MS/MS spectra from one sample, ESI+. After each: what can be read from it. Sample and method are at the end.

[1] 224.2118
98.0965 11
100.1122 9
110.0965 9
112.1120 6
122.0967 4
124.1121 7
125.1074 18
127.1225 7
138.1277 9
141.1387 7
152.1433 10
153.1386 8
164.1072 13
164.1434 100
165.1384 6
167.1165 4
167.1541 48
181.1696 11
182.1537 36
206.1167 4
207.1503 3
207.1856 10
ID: Likely formula C13H25N3 ([M+H]+, ion C13H26N3+). (p = 0.87). Retention time: 4976 s.
Chance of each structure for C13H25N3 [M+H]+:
  CC(C)C1N2CC3(C)CN1CC(C)(C2)C3N, p=0.11
  other, p=0.89
Fragment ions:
  98.0965 = C6H12N+
  100.1122 = C6H14N+
  110.0965 = C7H12N+
  112.1120 = C7H14N+
  124.1121 = C8H14N+
  125.1074 = C7H13N2+ loss of C6H13N
  127.1225 = C7H15N2+ loss of C6H11N
  138.1277 = C9H16N+ loss of C4H10N2
  141.1387 = C8H17N2+ loss of C5H9N
  152.1433 = C10H18N+ loss of C3H8N2
  153.1386 = C9H17N2+ loss of C4H9N
  164.1434 = C11H18N+ loss of C2H8N2
  165.1384 = C10H17N2+ loss of C3H9N
  167.1541 = C10H19N2+ loss of C3H7N
  181.1696 = C11H21N2+ loss of C2H5N
  207.1856 = C13H23N2+ loss of NH3

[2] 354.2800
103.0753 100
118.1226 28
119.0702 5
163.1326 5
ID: Low-mass fragments fit 163.1326 C8H19O3+, 119.0702 C5H11O3+, 118.1226 C6H16NO+. Retention time: 5023 s.

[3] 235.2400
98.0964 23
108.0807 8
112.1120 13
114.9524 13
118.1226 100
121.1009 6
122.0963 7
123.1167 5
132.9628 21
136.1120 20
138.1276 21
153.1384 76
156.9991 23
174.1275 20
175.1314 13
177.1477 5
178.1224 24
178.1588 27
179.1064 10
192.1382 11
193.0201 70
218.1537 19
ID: The ion at 118.1226 would be the monomer if this is a proton-bound dimer. Low-mass fragments fit 123.1167 C9H15+, 121.1009 C9H13+. Retention time: 4990 s.

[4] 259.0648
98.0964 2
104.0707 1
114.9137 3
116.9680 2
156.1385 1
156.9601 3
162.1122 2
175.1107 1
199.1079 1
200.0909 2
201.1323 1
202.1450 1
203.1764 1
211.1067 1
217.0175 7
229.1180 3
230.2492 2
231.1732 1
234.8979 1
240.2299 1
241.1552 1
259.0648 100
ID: Neutral losses: C3H6 to 217.0175. Retention time: 4955 s.

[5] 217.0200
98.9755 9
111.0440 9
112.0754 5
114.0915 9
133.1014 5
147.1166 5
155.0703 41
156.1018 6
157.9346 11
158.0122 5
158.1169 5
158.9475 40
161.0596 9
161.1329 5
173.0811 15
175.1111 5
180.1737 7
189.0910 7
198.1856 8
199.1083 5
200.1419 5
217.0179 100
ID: Unknown. Retention time: 4968 s.

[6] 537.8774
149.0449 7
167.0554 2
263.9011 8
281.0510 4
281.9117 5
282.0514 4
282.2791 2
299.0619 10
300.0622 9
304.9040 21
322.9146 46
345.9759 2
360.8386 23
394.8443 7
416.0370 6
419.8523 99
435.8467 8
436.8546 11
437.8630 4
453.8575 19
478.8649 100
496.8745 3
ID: Likely inorganic or metal-containing ion. (p = 0.80). Retention time: 4993 s.

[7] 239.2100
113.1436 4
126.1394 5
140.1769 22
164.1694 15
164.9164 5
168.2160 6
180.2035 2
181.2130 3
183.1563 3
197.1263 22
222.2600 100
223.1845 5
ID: The ion is C14H27N2O+. This scan alone may not settle the call. Some main peaks are unassigned, so the spectrum may be mixed. Retention time: 5008 s.

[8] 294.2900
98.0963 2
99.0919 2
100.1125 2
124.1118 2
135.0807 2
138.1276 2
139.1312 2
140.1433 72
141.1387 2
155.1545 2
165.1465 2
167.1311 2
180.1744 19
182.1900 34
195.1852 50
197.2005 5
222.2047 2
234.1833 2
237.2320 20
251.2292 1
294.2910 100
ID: Likely formula C18H35N3 ([M+H]+, ion C18H36N3+). (p = 0.87). Retention time: 4957 s.
Fragment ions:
  140.1433 = C9H18N+
  180.1744 = C12H22N+
  182.1900 = C12H24N+
  195.1852 = C12H23N2+ loss of C6H13N
  197.2005 = C12H25N2+ loss of C6H11N
  237.2320 = C15H29N2+ loss of C3H7N
  294.2910 = C18H36N3+ precursor

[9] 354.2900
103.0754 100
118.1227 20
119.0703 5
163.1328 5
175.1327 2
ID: Low-mass fragments fit 119.0703 C5H11O3+, 118.1227 C6H16NO+. Retention time: 4960 s.

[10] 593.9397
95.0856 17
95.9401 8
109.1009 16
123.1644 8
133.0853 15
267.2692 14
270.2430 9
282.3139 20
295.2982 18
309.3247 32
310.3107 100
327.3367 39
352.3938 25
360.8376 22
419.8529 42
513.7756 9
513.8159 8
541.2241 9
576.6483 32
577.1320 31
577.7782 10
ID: Low-mass fragments fit 109.1009 C8H13+, 95.0856 C7H11+. Retention time: 5024 s.

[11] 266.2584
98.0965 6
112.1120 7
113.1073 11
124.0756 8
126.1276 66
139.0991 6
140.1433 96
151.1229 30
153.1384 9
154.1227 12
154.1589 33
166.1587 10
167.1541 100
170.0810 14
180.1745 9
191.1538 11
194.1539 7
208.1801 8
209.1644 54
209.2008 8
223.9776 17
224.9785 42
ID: Tentative formulas, best first: C16H32N3+ (64% of fragment height). Low-mass fragments fit 167.1541 C10H19N2+, 166.1587 C11H20N+, 154.1589 C10H20N+, 153.1384 C9H17N2+, 151.1229 C9H15N2+, 140.1433 C9H18N+, 126.1276 C8H16N+, 113.1073 C6H13N2+, 112.1120 C7H14N+, 98.0965 C6H12N+. Retention time: 4949 s.

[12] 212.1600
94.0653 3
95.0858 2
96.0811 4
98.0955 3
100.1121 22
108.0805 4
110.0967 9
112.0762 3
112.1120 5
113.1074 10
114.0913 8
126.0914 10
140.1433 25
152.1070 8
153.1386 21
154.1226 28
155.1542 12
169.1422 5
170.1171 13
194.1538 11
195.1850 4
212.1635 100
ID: Unassigned. Retention time: 4991 s.

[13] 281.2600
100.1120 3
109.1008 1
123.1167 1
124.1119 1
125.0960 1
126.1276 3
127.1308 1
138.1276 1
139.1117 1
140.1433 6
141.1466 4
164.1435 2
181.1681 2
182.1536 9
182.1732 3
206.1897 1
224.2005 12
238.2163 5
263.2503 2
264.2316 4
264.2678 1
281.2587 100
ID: Likely formula C17H32N2O ([M+H]+, ion C17H33N2O+). (p = 0.73). Retention time: 5019 s.
Fragment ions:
  100.1120 = C6H14N+
  109.1008 = C8H13+
  123.1167 = C9H15+
  124.1119 = C8H14N+
  125.0960 = C8H13O+
  126.1276 = C8H16N+
  138.1276 = C9H16N+
  139.1117 = C9H15O+
  140.1433 = C9H18N+
  164.1435 = C11H18N+
  182.1536 = C11H20NO+ loss of C6H13N
  206.1897 = C14H24N+ loss of C3H9NO
  224.2005 = C14H26NO+ loss of C3H7N
  238.2163 = C15H28NO+ loss of C2H5N
  264.2316 = C17H30NO+ loss of NH3
  281.2587 = C17H33N2O+ precursor

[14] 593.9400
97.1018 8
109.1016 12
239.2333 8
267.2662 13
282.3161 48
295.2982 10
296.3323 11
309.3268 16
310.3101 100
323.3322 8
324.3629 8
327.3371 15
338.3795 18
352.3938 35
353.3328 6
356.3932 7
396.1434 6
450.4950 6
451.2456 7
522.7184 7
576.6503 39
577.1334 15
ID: Low-mass fragments fit 109.1016 C8H13+, 97.1018 C7H13+. Retention time: 4948 s.

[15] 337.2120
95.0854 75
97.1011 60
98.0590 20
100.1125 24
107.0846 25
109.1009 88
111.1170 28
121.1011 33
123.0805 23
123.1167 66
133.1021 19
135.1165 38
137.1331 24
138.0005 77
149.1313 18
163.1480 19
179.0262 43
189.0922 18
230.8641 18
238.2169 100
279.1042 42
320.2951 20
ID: Low-mass fragments fit 163.1480 C12H19+, 137.1331 C10H17+, 135.1165 C10H15+, 133.1021 C10H13+, 123.1167 C9H15+, 121.1011 C9H13+, 111.1170 C8H15+, 109.1009 C8H13+, 107.0846 C8H11+, 100.1125 C6H14N+, 97.1011 C7H13+, 95.0854 C7H11+. Retention time: 4961 s.

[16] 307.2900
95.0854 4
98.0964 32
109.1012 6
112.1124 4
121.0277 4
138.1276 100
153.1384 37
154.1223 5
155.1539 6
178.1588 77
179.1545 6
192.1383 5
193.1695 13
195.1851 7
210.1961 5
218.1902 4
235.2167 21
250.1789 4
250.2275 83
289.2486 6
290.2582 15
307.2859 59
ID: Low-mass fragments fit 98.0964 C6H12N+. Retention time: 4969 s.

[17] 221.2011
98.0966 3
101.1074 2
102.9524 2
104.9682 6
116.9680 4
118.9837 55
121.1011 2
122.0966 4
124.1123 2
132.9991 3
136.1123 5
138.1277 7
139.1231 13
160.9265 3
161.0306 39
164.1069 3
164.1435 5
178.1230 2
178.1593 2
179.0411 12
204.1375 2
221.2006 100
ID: Tentative composition C14H25N2+. This ion alone may not settle the call. Retention time: 5011 s.

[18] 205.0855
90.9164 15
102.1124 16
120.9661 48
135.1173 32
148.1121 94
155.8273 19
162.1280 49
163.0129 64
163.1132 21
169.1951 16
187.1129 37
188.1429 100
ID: No annotation. Retention time: 5001 s.

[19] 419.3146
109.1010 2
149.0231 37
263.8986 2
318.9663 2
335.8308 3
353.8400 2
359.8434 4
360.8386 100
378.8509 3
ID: Likely formula C26H42O4 ([M+H]+, ion C26H43O4+). Some main peaks are unassigned, so the spectrum may be mixed. Retention time: 4995 s.

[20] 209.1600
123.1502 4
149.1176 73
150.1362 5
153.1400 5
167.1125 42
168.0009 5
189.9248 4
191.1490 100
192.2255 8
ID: Neutral losses: H2O to 191.1490, C3H6 to 167.1125. Retention time: 5004 s.

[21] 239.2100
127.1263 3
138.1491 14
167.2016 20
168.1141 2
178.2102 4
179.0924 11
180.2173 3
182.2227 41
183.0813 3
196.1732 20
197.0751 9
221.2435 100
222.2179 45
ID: The ion is C14H27N2O+. This scan alone may not settle the call. Some main peaks are unassigned, so the spectrum may be mixed. Retention time: 4947 s.

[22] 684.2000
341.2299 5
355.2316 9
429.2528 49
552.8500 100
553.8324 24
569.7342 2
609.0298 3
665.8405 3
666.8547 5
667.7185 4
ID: Likely siloxane background ion. This scan alone may not settle the call. (p = 0.93). Retention time: 4968 s.

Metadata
Species: Homo sapiens
Instrument: LTQ Orbitrap Velos
Study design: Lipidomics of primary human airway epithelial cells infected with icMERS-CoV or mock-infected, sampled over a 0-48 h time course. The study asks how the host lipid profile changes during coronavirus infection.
Material: primary human airway epithelial cells
Time: 24 h
Method: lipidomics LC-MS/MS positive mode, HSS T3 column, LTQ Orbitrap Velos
Treatment: icMERS-CoV infection
Project: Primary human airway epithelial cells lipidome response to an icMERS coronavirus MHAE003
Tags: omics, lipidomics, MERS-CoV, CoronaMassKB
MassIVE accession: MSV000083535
